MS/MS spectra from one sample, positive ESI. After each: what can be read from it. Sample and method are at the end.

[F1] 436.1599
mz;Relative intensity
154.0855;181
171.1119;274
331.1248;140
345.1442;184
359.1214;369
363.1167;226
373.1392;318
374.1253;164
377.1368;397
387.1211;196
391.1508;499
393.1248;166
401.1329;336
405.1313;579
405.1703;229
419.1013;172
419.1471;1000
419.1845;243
Low-mass fragments fit 171.1119 C8H15N2O2+, 154.0855 C8H12NO2+. RT = 2.8 min

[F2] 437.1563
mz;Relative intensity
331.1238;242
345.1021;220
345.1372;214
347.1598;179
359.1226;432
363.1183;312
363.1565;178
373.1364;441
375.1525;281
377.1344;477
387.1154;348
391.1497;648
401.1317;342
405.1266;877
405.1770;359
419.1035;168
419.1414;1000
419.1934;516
Neutral losses: CH2O2 to 391.1497, C2H4O2 to 377.1344. RT = 3.1 min

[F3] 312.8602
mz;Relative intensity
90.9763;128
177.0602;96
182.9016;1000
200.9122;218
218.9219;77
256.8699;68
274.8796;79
Likely inorganic or metal-containing ion. RT = 0.6 min

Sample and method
Source given for the study: environmental samples
Instrument: Q Exactive
Setting: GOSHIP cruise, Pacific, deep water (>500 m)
Material: deep seawater dissolved organic matter
Dataset: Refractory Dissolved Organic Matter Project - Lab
Keywords: dissolved organic matter
